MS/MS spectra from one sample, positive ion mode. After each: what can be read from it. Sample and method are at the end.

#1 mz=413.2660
413.2658 (999, C24H38NaO4+ (precursor)), 407.2792 (23), 395.2939 (24), 395.2570 (47, C24H36NaO3+ loss of H2O), 395.2205 (30), 388.2142 (26), 386.4249 (24), 385.3737 (26), 381.2015 (35), 381.1481 (33), 365.6690 (25), 355.1317 (58), 354.1558 (23), 345.1287 (91), 301.1414 (424, C16H22NaO4+), 277.1175 (46), 225.7835 (24), 204.1954 (26), 189.0161 (149, C8H6NaO4+), 171.0055 (105), 149.1328 (26, C11H17+), 135.1170 (27, C10H15+), 123.1169 (29, C9H15+), 107.0857 (25, C8H11+), 95.0855 (31, C7H11+), 86.9082 (24), 81.8924 (25), 69.0700 (29, C5H9+)
Interpretation: Tentatively Diisooctyl phthalate, CC(C)CCCCCOC(=O)c1ccccc1C(=O)OCCCCCC(C)C or a related isomer (C24H38O4, [M+Na]+). Elutes at 1178 s.
Chance of each structure for C24H38O4 [M+Na]+: Dioctyl Phthalate, CCCCCCCCOC(=O)c1ccccc1C(=O)OCCCCCCCC, p=0.26 | Diisooctyl phthalate, CC(C)CCCCCOC(=O)c1ccccc1C(=O)OCCCCCC(C)C, p=0.15 | CCCCCCC(C)OC(=O)c1ccccc1C(=O)OC(C)CCCCCC, p=0.09 | not listed, p=0.50

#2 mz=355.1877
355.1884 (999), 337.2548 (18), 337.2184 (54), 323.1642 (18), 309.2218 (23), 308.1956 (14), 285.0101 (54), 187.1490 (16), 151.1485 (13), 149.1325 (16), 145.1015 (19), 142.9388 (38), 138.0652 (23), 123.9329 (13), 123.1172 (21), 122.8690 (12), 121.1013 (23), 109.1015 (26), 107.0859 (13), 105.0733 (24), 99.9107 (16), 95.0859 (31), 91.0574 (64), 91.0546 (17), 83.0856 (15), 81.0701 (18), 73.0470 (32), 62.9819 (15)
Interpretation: Ion formula probably C20H28NaO4+. Elutes at 1164 s.

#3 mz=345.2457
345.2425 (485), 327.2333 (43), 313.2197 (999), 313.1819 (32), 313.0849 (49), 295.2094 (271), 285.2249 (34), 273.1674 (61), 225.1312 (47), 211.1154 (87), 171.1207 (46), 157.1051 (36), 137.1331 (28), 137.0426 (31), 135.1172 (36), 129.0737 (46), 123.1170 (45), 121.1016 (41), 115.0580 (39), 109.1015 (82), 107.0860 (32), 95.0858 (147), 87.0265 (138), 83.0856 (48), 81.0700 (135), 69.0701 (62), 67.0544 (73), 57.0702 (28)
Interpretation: Mass differences fit CH4O to 313.2197. Formula candidates: C19H37O3S+ (80% of fragment height). If C19H37O3S+: assigned ions: 313.2197 C18H33O2S+, 295.2094 C18H31OS+, 171.1207 C10H19S+, 129.0737 C7H13S+, 123.1170 C9H15+, 121.1016 C9H13+, 109.1015 C8H13+, 95.0858 C7H11+, 87.0265 C4H7S+, 83.0856 C6H11+, 81.0700 C6H9+, 69.0701 C5H9+, 67.0544 C5H7+. Elutes at 1172 s.

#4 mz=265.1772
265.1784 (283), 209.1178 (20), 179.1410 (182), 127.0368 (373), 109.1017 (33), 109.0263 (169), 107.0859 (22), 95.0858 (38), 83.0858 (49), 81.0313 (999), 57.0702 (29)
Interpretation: Formula candidates: C14H26NaO3+ (92% of fragment height). Elutes at 1172 s.

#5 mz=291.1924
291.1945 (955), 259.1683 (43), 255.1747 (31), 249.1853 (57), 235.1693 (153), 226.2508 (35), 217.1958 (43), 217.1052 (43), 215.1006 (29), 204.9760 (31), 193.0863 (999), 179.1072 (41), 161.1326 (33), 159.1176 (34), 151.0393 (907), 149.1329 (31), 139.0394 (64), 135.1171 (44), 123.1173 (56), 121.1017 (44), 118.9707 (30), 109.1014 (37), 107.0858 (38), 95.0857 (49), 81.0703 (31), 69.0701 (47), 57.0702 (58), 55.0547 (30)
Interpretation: Fragments with one fitting formula: 123.1173 C9H15+, 57.0702 C4H9+. Elutes at 1178 s.

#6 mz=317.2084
317.2094 (999, C18H30NaO3+ (precursor)), 299.1998 (56), 299.1638 (20), 285.1844 (54), 285.1460 (30), 271.2067 (55), 271.1910 (21), 271.1693 (21), 257.1902 (23, C18H25O+ loss of H5NaO2), 253.1950 (47), 193.9507 (20), 175.1488 (19, C13H19+), 173.1334 (17, C13H17+), 169.1017 (24, C13H13+), 163.1482 (19, C12H19+), 159.1172 (24, C12H15+), 159.0807 (20, C11H11O+), 147.0810 (18, C10H11O+), 135.1171 (28, C10H15+), 133.1015 (32, C10H13+), 123.1171 (25, C9H15+), 121.1014 (31, C9H13+), 107.0857 (38, C8H11+), 95.0857 (33, C7H11+), 95.0494 (20, C6H7O+), 83.0856 (25, C6H11+), 81.0702 (25, C6H9+), 69.0700 (27, C5H9+)
Interpretation: C18H30NaO3+; most likely C18H30O3 as [M+Na]+. No structure assigned. This scan alone may not settle the call. Elutes at 1175 s.

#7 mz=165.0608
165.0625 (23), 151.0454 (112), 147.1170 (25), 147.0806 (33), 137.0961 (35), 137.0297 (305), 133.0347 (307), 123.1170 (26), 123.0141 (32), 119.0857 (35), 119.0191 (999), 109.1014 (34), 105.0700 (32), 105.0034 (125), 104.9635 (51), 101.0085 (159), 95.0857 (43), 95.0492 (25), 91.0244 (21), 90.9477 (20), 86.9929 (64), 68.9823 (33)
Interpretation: Likely magnesium adduct ion: MgC4H13O5+. Elutes at 1177 s.

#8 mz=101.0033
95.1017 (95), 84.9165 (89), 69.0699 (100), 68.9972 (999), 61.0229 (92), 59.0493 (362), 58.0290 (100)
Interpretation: The ion is C2H6NaOS+. This ion alone may not settle the call. Elutes at 1178 s.

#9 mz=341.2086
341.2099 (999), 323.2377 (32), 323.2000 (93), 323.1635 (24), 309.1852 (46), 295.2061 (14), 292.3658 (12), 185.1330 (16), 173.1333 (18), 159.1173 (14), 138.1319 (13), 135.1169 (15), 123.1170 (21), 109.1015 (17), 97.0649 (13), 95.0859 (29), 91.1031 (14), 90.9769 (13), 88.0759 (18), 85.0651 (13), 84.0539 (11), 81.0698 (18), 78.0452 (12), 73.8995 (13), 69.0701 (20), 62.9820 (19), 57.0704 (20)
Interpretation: C20H30NaO3+; most likely C20H30O3 as [M+Na]+. No structure assigned. Elutes at 1167 s.

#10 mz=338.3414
338.3416 (587, C22H44NO+ (precursor)), 321.3156 (379, C22H41O+ loss of NH3), 303.3049 (375, C22H39+ loss of H2O + NH3), 163.1485 (238, C12H19+), 149.1328 (346, C11H17+), 135.1170 (505, C10H15+), 128.1072 (227, C7H14NO+), 125.1325 (152, C9H17+), 125.0963 (204, C8H13O+), 123.1170 (305, C9H15+), 121.1013 (360, C9H13+), 114.0915 (325, C6H12NO+), 111.1171 (589, C8H15+), 111.0806 (254, C7H11O+), 109.1015 (429, C8H13+), 107.0858 (227, C8H11+), 100.0759 (332, C5H10NO+), 97.1014 (993, C7H13+), 97.0650 (194, C6H9O+), 95.0857 (548, C7H11+), 85.1013 (263, C6H13+), 83.0857 (999, C6H11+), 81.0701 (525, C6H9+), 71.0857 (575, C5H11+), 69.0701 (748, C5H9+), 67.0543 (204, C5H7+), 57.0701 (710, C4H9+), 55.0545 (163, C4H7+)
Interpretation: C22H44NO+; most likely C22H43NO as [M+H]+. No structure assigned. Elutes at 1171 s.

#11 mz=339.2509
339.2511 (999, C18H36NaO4+ (precursor)), 322.3193 (16), 321.1850 (41), 307.1684 (15), 304.3085 (22), 293.1908 (15), 283.1696 (106), 175.1117 (14), 163.1481 (15, C12H19+), 161.1331 (17, C12H17+), 142.9388 (66), 136.1203 (15), 135.1171 (22, C10H15+), 123.1170 (18, C9H15+), 121.1012 (26, C9H13+), 114.0919 (16), 111.1170 (31, C8H15+), 109.1014 (32, C8H13+), 107.0858 (17, C8H11+), 97.1015 (34, C7H13+), 97.0651 (19, C6H9O+), 95.0857 (44, C7H11+), 83.0857 (44, C6H11+), 81.0700 (40, C6H9+), 71.0856 (18, C5H11+), 69.0700 (31, C5H9+), 62.9820 (24), 57.0702 (33, C4H9+)
Interpretation: Ion formula probably C18H36NaO4+. Elutes at 1167 s.

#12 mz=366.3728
366.3735 (531, C24H48NO+ (precursor)), 349.3463 (233, C24H45O+ loss of NH3), 331.3362 (260, C24H43+ loss of H2O + NH3), 163.1483 (193, C12H19+), 153.1279 (141, C10H17O+), 149.1325 (240, C11H17+), 139.1120 (149, C9H15O+), 135.1170 (409, C10H15+), 128.1071 (199, C7H14NO+), 125.1327 (160, C9H17+), 123.1169 (217, C9H15+), 121.1013 (382, C9H13+), 114.0916 (267, C6H12NO+), 111.1171 (529, C8H15+), 111.0807 (265, C7H11O+), 109.1015 (337, C8H13+), 107.0857 (144, C8H11+), 100.0758 (218, C5H10NO+), 97.1014 (999, C7H13+), 97.0650 (211, C6H9O+), 95.0858 (579, C7H11+), 85.1014 (295, C6H13+), 83.0857 (877, C6H11+), 81.0701 (541, C6H9+), 71.0857 (594, C5H11+), 69.0701 (674, C5H9+), 67.0544 (208, C5H7+), 57.0702 (608, C4H9+)
Interpretation: C24H48NO+; most likely C24H47NO as [M+H]+. No structure assigned. Elutes at 1171 s.

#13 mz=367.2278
367.2274 (999, C24H31O3+ (precursor)), 349.2177 (116, C24H29O2+ loss of H2O), 349.1798 (17), 335.2197 (17), 332.3396 (13), 213.1262 (15), 197.1162 (11), 161.1329 (12, C12H17+), 149.1325 (13, C11H17+), 137.1328 (11, C10H17+), 135.1170 (21, C10H15+), 123.1170 (25, C9H15+), 121.1013 (20, C9H13+), 119.0859 (13, C9H11+), 111.1169 (21, C8H15+), 109.1012 (35, C8H13+), 107.0857 (14, C8H11+), 100.0758 (13), 98.1047 (13), 97.1013 (37, C7H13+), 97.0649 (14, C6H9O+), 95.0856 (36, C7H11+), 93.0700 (17, C7H9+), 83.0855 (34, C6H11+), 81.0699 (34, C6H9+), 71.0856 (21, C5H11+), 69.0699 (30, C5H9+), 57.0701 (21, C4H9+)
Interpretation: Ion formula probably C24H31O3+. This scan alone may not settle the call. Elutes at 1172 s.

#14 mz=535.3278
450.2391 (132, C26H32N3O4+ loss of C5H11N), 382.1777 (62, C21H24N3O4+), 321.1812 (750, C17H25N2O4+), 268.1298 (82, C12H18N3O4+), 253.1186 (218, C12H17N2O4+), 252.1751 (33), 251.1025 (50, C12H15N2O4+), 250.1225 (47, C17H16NO+), 238.1229 (155, C16H16NO+), 227.1543 (52, C15H19N2+), 223.1090 (21), 213.1236 (218, C10H17N2O3+), 210.1281 (346, C15H16N+), 198.1281 (186, C14H16N+), 196.0972 (338, C10H14NO3+), 184.1124 (613, C13H14N+), 182.0810 (68, C9H12NO3+), 182.0604 (431, C12H8NO+), 171.0917 (20), 170.0603 (57, C11H8NO+), 168.0812 (61, C12H10N+), 159.0921 (33), 144.0807 (22), 130.0654 (726, C9H8N+), 109.0650 (999, C7H9O+), 81.0700 (76, C6H9+), 72.0810 (22), 69.0700 (35)
Interpretation: Ion formula probably C31H43N4O4+. Elutes at 1163 s.

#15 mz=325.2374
325.2353 (354, C19H33O4+ (precursor)), 233.1902 (630, C16H25O+ loss of C3H8O3), 215.1797 (566, C16H23+), 205.1954 (354, C15H25+), 173.1328 (194, C13H17+), 159.1170 (238, C12H15+), 149.1328 (603, C11H17+), 147.1172 (223, C11H15+), 145.1016 (140, C11H13+), 142.9388 (739), 137.1326 (148, C10H17+), 135.1170 (999, C10H15+), 133.1015 (196, C10H13+), 131.0858 (150, C10H11+), 123.1170 (331, C9H15+), 121.1014 (581, C9H13+), 119.0857 (124, C9H11+), 109.1014 (296, C8H13+), 107.0857 (336, C8H11+), 99.0807 (128, C6H11O+), 95.0857 (390, C7H11+), 93.0701 (359, C7H9+), 91.0546 (106, C7H7+), 85.0649 (156, C5H9O+), 81.0700 (497, C6H9+), 79.0545 (166, C6H7+), 67.0544 (265, C5H7+), 57.0702 (125, C4H9+)
Interpretation: Probably MG 16:3, C19H32O4, as [M+H]+. Elutes at 1170 s.

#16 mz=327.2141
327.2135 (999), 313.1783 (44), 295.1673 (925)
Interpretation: Ion formula probably C16H32NaO5+. This ion alone may not settle the call. Elutes at 1165 s.

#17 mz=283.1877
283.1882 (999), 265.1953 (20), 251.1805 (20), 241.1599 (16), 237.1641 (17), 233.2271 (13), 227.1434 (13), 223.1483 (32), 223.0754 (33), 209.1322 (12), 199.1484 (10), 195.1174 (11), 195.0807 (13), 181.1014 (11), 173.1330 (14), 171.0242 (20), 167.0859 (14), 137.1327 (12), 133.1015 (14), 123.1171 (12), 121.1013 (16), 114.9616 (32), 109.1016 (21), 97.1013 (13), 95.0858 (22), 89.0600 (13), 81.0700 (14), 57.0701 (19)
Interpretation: Fragments with one fitting formula: 97.1013 C7H13+, 89.0600 C4H9O2+, 81.0700 C6H9+, 57.0701 C4H9+. Possible markers: 89.0600 (polyethylene glycol unit). Elutes at 1173 s.

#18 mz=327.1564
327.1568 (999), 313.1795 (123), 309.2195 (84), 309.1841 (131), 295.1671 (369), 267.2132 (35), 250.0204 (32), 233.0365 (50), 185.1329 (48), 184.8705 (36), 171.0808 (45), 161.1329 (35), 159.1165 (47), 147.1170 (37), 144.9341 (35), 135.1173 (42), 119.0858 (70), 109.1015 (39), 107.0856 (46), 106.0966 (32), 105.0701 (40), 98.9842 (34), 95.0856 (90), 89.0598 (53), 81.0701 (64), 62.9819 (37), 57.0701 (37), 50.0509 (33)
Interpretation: C18H24NaO4+; most likely C18H24O4 as [M+Na]+. No structure assigned. Elutes at 1177 s.

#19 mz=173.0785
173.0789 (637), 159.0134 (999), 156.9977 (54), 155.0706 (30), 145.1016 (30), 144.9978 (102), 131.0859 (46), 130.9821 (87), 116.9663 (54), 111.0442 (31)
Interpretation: Ion formula probably C6H14NaO4+. This ion alone may not settle the call. Much of the strong signal is not assigned to this ion. Elutes at 1171 s.

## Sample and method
Instrument: Q Exactive HF
Material: river surface water
Setting: river, Luxembourg monitoring
Extract: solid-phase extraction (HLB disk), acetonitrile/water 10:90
Method: LC-HRMS Q Exactive HF, positive mode
Data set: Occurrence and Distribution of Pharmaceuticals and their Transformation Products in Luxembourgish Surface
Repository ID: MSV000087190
